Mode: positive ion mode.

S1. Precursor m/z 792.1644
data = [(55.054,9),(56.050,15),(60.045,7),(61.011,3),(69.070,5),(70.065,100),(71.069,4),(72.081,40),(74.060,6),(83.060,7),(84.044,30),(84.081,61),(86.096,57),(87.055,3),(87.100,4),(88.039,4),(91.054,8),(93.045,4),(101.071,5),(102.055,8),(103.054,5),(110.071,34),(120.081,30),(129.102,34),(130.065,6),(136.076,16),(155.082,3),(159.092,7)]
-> Low-mass fragments fit 159.092 C10H11N2+, 136.076 C8H10NO+, 130.065 C9H8N+, 110.071 C5H8N3+, 102.055 C4H8NO2+, 101.071 C4H9N2O+, 91.054 C7H7+, 86.096 C5H12N+, 84.081 C5H10N+, 84.044 C4H6NO+, 83.060 C4H7N2+, 74.060 C3H8NO+, 72.081 C4H10N+, 70.065 C4H8N+, 69.070 C5H9+, 60.045 C2H6NO+, 56.050 C3H6N+, 55.054 C4H7+. Possible markers: 136.076 (tyrosine immonium), 110.071 (histidine immonium), 86.096 (leucine or isoleucine immonium). Retention 296 s.

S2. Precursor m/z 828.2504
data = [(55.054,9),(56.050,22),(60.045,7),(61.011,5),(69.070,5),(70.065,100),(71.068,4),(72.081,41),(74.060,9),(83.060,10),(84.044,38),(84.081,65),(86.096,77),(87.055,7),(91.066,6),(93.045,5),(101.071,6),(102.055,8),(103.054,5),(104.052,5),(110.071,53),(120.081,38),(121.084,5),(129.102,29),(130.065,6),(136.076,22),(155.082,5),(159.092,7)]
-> Low-mass fragments fit 159.092 C10H11N2+, 136.076 C8H10NO+, 130.065 C9H8N+, 110.071 C5H8N3+, 103.054 C8H7+, 102.055 C4H8NO2+, 101.071 C4H9N2O+, 93.045 C5H5N2+, 87.055 C3H7N2O+, 86.096 C5H12N+, 84.081 C5H10N+, 84.044 C4H6NO+, 83.060 C4H7N2+, 74.060 C3H8NO+, 72.081 C4H10N+, 70.065 C4H8N+, 69.070 C5H9+, 60.045 C2H6NO+, 56.050 C3H6N+, 55.054 C4H7+. Possible markers: 136.076 (tyrosine immonium), 110.071 (histidine immonium), 86.096 (leucine or isoleucine immonium). Retention 296 s.

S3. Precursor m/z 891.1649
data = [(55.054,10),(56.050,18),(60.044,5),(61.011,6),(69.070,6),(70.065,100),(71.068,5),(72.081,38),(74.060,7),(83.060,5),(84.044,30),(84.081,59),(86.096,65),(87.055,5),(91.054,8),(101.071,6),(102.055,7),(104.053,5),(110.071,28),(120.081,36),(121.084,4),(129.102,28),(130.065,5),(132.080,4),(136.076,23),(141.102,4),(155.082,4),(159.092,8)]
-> Low-mass fragments fit 159.092 C10H11N2+, 136.076 C8H10NO+, 110.071 C5H8N3+, 102.055 C4H8NO2+, 101.071 C4H9N2O+, 91.054 C7H7+, 86.096 C5H12N+, 84.081 C5H10N+, 84.044 C4H6NO+, 83.060 C4H7N2+, 74.060 C3H8NO+, 72.081 C4H10N+, 70.065 C4H8N+, 69.070 C5H9+, 60.044 C2H6NO+, 56.050 C3H6N+, 55.054 C4H7+. Possible markers: 136.076 (tyrosine immonium), 110.071 (histidine immonium), 86.096 (leucine or isoleucine immonium). Retention 296 s.

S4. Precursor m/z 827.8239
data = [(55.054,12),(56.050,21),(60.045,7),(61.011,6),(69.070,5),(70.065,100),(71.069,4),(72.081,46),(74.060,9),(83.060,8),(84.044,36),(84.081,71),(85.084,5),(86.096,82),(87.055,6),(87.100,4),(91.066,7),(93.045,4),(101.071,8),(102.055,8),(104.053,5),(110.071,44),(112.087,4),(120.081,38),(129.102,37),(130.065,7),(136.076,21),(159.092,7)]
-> Low-mass fragments fit 159.092 C10H11N2+, 136.076 C8H10NO+, 130.065 C9H8N+, 110.071 C5H8N3+, 102.055 C4H8NO2+, 101.071 C4H9N2O+, 87.055 C3H7N2O+, 86.096 C5H12N+, 84.081 C5H10N+, 84.044 C4H6NO+, 83.060 C4H7N2+, 74.060 C3H8NO+, 72.081 C4H10N+, 70.065 C4H8N+, 60.045 C2H6NO+, 56.050 C3H6N+, 55.054 C4H7+. Possible markers: 136.076 (tyrosine immonium), 110.071 (histidine immonium), 86.096 (leucine or isoleucine immonium). Retention 297 s.

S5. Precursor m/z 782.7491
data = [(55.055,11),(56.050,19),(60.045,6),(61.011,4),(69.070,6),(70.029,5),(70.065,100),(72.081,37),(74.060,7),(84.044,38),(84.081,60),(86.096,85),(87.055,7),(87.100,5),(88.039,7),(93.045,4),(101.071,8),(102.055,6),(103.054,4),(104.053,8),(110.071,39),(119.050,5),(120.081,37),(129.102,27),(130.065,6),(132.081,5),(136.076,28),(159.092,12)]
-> Low-mass fragments fit 159.092 C10H11N2+, 136.076 C8H10NO+, 130.065 C9H8N+, 110.071 C5H8N3+, 102.055 C4H8NO2+, 101.071 C4H9N2O+, 88.039 C3H6NO2+, 87.055 C3H7N2O+, 86.096 C5H12N+, 84.081 C5H10N+, 84.044 C4H6NO+, 74.060 C3H8NO+, 72.081 C4H10N+, 70.065 C4H8N+, 70.029 C3H4NO+, 69.070 C5H9+, 60.045 C2H6NO+, 56.050 C3H6N+, 55.055 C4H7+. Possible markers: 136.076 (tyrosine immonium), 110.071 (histidine immonium), 86.096 (leucine or isoleucine immonium). Retention 297 s.

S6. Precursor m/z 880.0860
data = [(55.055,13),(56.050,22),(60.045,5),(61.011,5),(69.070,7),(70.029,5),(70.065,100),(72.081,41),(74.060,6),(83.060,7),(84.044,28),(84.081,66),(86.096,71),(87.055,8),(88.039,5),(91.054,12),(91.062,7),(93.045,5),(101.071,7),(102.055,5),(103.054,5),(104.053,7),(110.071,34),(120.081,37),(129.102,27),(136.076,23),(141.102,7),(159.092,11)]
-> Low-mass fragments fit 159.092 C10H11N2+, 141.102 C7H13N2O+, 136.076 C8H10NO+, 110.071 C5H8N3+, 103.054 C8H7+, 102.055 C4H8NO2+, 101.071 C4H9N2O+, 93.045 C5H5N2+, 91.054 C7H7+, 88.039 C3H6NO2+, 87.055 C3H7N2O+, 86.096 C5H12N+, 84.081 C5H10N+, 84.044 C4H6NO+, 83.060 C4H7N2+, 74.060 C3H8NO+, 72.081 C4H10N+, 70.065 C4H8N+, 69.070 C5H9+, 60.045 C2H6NO+, 56.050 C3H6N+, 55.055 C4H7+. Possible markers: 136.076 (tyrosine immonium), 110.071 (histidine immonium), 86.096 (leucine or isoleucine immonium). Retention 297 s.

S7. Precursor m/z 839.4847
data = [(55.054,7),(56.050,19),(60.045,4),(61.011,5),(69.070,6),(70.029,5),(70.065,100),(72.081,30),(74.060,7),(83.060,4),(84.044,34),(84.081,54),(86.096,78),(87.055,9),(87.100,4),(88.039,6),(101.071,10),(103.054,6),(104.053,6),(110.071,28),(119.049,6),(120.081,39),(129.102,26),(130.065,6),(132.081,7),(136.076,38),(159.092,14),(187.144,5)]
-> Low-mass fragments fit 159.092 C10H11N2+, 136.076 C8H10NO+, 132.081 C9H10N+, 130.065 C9H8N+, 110.071 C5H8N3+, 103.054 C8H7+, 101.071 C4H9N2O+, 88.039 C3H6NO2+, 87.055 C3H7N2O+, 86.096 C5H12N+, 84.081 C5H10N+, 84.044 C4H6NO+, 74.060 C3H8NO+, 72.081 C4H10N+, 70.065 C4H8N+, 69.070 C5H9+, 56.050 C3H6N+, 55.054 C4H7+. Possible markers: 136.076 (tyrosine immonium), 110.071 (histidine immonium), 86.096 (leucine or isoleucine immonium). Retention 298 s.

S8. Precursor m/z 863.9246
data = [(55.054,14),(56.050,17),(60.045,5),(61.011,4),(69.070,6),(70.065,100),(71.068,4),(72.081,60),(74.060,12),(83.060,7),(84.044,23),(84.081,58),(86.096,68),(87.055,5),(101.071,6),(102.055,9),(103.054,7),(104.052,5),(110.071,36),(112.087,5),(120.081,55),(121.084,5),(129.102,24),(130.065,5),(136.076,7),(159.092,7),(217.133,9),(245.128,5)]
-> Low-mass fragments fit 159.092 C10H11N2+, 136.076 C8H10NO+, 110.071 C5H8N3+, 103.054 C8H7+, 102.055 C4H8NO2+, 101.071 C4H9N2O+, 86.096 C5H12N+, 84.081 C5H10N+, 84.044 C4H6NO+, 83.060 C4H7N2+, 74.060 C3H8NO+, 72.081 C4H10N+, 70.065 C4H8N+, 69.070 C5H9+, 60.045 C2H6NO+, 56.050 C3H6N+, 55.054 C4H7+. Possible markers: 110.071 (histidine immonium), 86.096 (leucine or isoleucine immonium), 84.081 (lysine or pipecolate immonium). Retention 298 s.

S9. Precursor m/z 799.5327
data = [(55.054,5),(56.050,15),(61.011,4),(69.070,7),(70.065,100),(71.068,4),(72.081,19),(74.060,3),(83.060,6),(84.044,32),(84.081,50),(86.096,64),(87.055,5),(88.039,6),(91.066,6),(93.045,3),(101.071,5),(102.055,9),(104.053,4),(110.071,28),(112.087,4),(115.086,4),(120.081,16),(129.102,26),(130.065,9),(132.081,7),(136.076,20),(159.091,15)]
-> Best ion formula, uncertain: C42H75N2O12+. Another ion of the same compound would help confirm this. Estimated probability 0.51. Retention 299 s.
Peak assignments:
- 159.091 C10H11N2+
- 136.076 C8H10NO+
- 132.081 C9H10N+
- 130.065 C9H8N+
- 102.055 C4H8NO2+
- 101.071 C4H9N2O+
- 88.039 C3H6NO2+
- 87.055 C3H7N2O+
- 86.096 C5H12N+
- 84.081 C5H10N+
- 84.044 C4H6NO+
- 83.060 C4H7N2+
- 72.081 C4H10N+
- 70.065 C4H8N+
- 69.070 C5H9+
- 56.050 C3H6N+
- 55.054 C4H7+

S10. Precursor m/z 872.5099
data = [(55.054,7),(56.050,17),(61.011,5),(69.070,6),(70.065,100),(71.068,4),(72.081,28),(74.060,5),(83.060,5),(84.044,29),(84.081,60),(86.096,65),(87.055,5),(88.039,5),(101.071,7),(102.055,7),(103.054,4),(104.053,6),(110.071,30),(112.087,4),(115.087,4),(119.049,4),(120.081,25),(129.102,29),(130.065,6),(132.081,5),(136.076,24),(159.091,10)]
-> Low-mass fragments fit 159.091 C10H11N2+, 136.076 C8H10NO+, 130.065 C9H8N+, 110.071 C5H8N3+, 102.055 C4H8NO2+, 101.071 C4H9N2O+, 87.055 C3H7N2O+, 86.096 C5H12N+, 84.081 C5H10N+, 84.044 C4H6NO+, 83.060 C4H7N2+, 72.081 C4H10N+, 70.065 C4H8N+, 69.070 C5H9+, 56.050 C3H6N+, 55.054 C4H7+. Possible markers: 136.076 (tyrosine immonium), 110.071 (histidine immonium), 86.096 (leucine or isoleucine immonium). Retention 299 s.

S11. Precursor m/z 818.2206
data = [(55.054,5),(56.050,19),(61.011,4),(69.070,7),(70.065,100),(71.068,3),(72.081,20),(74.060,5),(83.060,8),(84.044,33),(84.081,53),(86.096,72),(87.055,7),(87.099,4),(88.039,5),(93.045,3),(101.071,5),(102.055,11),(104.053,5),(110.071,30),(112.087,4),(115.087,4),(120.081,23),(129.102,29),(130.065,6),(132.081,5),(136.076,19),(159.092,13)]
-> Low-mass fragments fit 159.092 C10H11N2+, 136.076 C8H10NO+, 132.081 C9H10N+, 130.065 C9H8N+, 110.071 C5H8N3+, 102.055 C4H8NO2+, 88.039 C3H6NO2+, 87.055 C3H7N2O+, 86.096 C5H12N+, 84.081 C5H10N+, 84.044 C4H6NO+, 83.060 C4H7N2+, 72.081 C4H10N+, 70.065 C4H8N+, 69.070 C5H9+, 56.050 C3H6N+, 55.054 C4H7+. Possible markers: 136.076 (tyrosine immonium), 110.071 (histidine immonium), 86.096 (leucine or isoleucine immonium). Retention 299 s.

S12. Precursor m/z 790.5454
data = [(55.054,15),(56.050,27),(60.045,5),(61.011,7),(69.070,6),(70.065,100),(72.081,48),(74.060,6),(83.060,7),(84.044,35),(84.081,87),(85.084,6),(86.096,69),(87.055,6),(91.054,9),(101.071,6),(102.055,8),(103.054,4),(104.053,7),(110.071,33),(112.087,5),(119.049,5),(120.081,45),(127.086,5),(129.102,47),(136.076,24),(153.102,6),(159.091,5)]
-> Low-mass fragments fit 159.091 C10H11N2+, 153.102 C8H13N2O+, 136.076 C8H10NO+, 110.071 C5H8N3+, 102.055 C4H8NO2+, 101.071 C4H9N2O+, 91.054 C7H7+, 87.055 C3H7N2O+, 86.096 C5H12N+, 84.081 C5H10N+, 84.044 C4H6NO+, 83.060 C4H7N2+, 74.060 C3H8NO+, 72.081 C4H10N+, 70.065 C4H8N+, 69.070 C5H9+, 56.050 C3H6N+, 55.054 C4H7+. Possible markers: 136.076 (tyrosine immonium), 110.071 (histidine immonium), 86.096 (leucine or isoleucine immonium). Retention 299 s.

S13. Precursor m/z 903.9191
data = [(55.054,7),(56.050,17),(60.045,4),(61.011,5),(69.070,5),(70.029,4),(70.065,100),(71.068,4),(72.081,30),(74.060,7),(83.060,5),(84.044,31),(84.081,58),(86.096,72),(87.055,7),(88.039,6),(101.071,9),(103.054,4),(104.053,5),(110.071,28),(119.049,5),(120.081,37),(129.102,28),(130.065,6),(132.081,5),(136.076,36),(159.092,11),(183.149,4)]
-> Low-mass fragments fit 159.092 C10H11N2+, 136.076 C8H10NO+, 132.081 C9H10N+, 130.065 C9H8N+, 110.071 C5H8N3+, 101.071 C4H9N2O+, 88.039 C3H6NO2+, 87.055 C3H7N2O+, 86.096 C5H12N+, 84.081 C5H10N+, 84.044 C4H6NO+, 74.060 C3H8NO+, 72.081 C4H10N+, 70.065 C4H8N+, 69.070 C5H9+, 56.050 C3H6N+, 55.054 C4H7+. Possible markers: 136.076 (tyrosine immonium), 110.071 (histidine immonium), 86.096 (leucine or isoleucine immonium). Retention 299 s.

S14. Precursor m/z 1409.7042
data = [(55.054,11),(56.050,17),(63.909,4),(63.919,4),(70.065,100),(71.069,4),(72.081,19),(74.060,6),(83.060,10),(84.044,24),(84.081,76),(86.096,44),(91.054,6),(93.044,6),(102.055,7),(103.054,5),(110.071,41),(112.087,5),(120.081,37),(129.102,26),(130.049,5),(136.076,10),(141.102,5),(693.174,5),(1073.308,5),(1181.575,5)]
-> Low-mass fragments fit 141.102 C7H13N2O+, 136.076 C8H10NO+, 110.071 C5H8N3+, 103.054 C8H7+, 102.055 C4H8NO2+, 93.044 C5H5N2+, 91.054 C7H7+, 86.096 C5H12N+, 84.081 C5H10N+, 84.044 C4H6NO+, 83.060 C4H7N2+, 74.060 C3H8NO+, 72.081 C4H10N+, 70.065 C4H8N+, 56.050 C3H6N+, 55.054 C4H7+. Possible markers: 110.071 (histidine immonium), 86.096 (leucine or isoleucine immonium), 84.081 (lysine or pipecolate immonium). Retention 300 s.

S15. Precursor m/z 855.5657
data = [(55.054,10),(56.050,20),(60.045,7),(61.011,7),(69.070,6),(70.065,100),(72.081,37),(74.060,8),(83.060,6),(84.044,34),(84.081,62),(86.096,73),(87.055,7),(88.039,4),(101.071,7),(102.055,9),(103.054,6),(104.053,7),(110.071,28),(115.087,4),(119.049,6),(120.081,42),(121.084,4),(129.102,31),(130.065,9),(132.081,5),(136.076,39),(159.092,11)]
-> Low-mass fragments fit 159.092 C10H11N2+, 136.076 C8H10NO+, 132.081 C9H10N+, 130.065 C9H8N+, 110.071 C5H8N3+, 103.054 C8H7+, 102.055 C4H8NO2+, 101.071 C4H9N2O+, 87.055 C3H7N2O+, 86.096 C5H12N+, 84.081 C5H10N+, 84.044 C4H6NO+, 83.060 C4H7N2+, 74.060 C3H8NO+, 72.081 C4H10N+, 70.065 C4H8N+, 69.070 C5H9+, 60.045 C2H6NO+, 56.050 C3H6N+, 55.054 C4H7+. Possible markers: 136.076 (tyrosine immonium), 110.071 (histidine immonium), 86.096 (leucine or isoleucine immonium). Retention 300 s.

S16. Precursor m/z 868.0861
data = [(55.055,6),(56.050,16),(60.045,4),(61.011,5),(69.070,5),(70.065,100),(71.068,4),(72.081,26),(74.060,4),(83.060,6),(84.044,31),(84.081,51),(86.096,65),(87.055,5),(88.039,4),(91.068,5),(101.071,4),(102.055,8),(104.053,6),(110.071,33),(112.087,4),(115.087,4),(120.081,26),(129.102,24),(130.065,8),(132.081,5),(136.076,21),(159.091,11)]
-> Low-mass fragments fit 159.091 C10H11N2+, 136.076 C8H10NO+, 132.081 C9H10N+, 130.065 C9H8N+, 110.071 C5H8N3+, 102.055 C4H8NO2+, 86.096 C5H12N+, 84.081 C5H10N+, 84.044 C4H6NO+, 83.060 C4H7N2+, 72.081 C4H10N+, 70.065 C4H8N+, 69.070 C5H9+, 56.050 C3H6N+, 55.055 C4H7+. Possible markers: 136.076 (tyrosine immonium), 110.071 (histidine immonium), 86.096 (leucine or isoleucine immonium). Retention 300 s.

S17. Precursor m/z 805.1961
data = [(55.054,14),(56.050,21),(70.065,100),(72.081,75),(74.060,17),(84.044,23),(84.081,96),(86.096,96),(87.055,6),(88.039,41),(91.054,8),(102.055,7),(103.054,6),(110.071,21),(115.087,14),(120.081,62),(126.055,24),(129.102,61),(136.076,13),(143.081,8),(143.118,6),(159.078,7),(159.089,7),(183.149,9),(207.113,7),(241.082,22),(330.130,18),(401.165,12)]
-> Low-mass fragments fit 143.118 C7H15N2O+, 143.081 C6H11N2O2+, 136.076 C8H10NO+, 126.055 C6H8NO2+, 115.087 C5H11N2O+, 110.071 C5H8N3+, 103.054 C8H7+, 102.055 C4H8NO2+, 91.054 C7H7+, 88.039 C3H6NO2+, 87.055 C3H7N2O+, 86.096 C5H12N+, 84.081 C5H10N+, 84.044 C4H6NO+, 74.060 C3H8NO+, 72.081 C4H10N+, 70.065 C4H8N+, 56.050 C3H6N+, 55.054 C4H7+. Possible markers: 110.071 (histidine immonium), 86.096 (leucine or isoleucine immonium), 84.081 (lysine or pipecolate immonium). Retention 300 s.

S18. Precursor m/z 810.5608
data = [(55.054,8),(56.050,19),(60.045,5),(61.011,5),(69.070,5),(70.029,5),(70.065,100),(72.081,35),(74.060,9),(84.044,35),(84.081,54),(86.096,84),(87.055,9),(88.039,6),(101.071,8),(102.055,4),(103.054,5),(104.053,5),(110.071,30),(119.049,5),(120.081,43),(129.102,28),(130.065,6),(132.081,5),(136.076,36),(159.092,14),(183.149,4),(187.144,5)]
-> Low-mass fragments fit 159.092 C10H11N2+, 136.076 C8H10NO+, 132.081 C9H10N+, 130.065 C9H8N+, 110.071 C5H8N3+, 101.071 C4H9N2O+, 88.039 C3H6NO2+, 87.055 C3H7N2O+, 86.096 C5H12N+, 84.081 C5H10N+, 84.044 C4H6NO+, 74.060 C3H8NO+, 72.081 C4H10N+, 70.065 C4H8N+, 60.045 C2H6NO+, 56.050 C3H6N+, 55.054 C4H7+. Possible markers: 136.076 (tyrosine immonium), 110.071 (histidine immonium), 86.096 (leucine or isoleucine immonium). Retention 301 s.

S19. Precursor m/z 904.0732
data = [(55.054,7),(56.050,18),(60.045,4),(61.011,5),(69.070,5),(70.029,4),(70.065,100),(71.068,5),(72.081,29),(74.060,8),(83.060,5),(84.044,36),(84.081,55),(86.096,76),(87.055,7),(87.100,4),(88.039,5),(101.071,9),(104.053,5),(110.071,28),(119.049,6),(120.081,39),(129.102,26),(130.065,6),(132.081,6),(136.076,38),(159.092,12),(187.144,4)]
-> Low-mass fragments fit 159.092 C10H11N2+, 136.076 C8H10NO+, 132.081 C9H10N+, 130.065 C9H8N+, 110.071 C5H8N3+, 101.071 C4H9N2O+, 87.055 C3H7N2O+, 86.096 C5H12N+, 84.081 C5H10N+, 84.044 C4H6NO+, 74.060 C3H8NO+, 72.081 C4H10N+, 70.065 C4H8N+, 56.050 C3H6N+, 55.054 C4H7+. Possible markers: 136.076 (tyrosine immonium), 110.071 (histidine immonium), 86.096 (leucine or isoleucine immonium). Retention 301 s.

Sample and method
Organism: Mus musculus
MS platform: Q Exactive
Extract: 70% methanol
Material: liver
Study: BAAT knockout mouse metabolome
Accession: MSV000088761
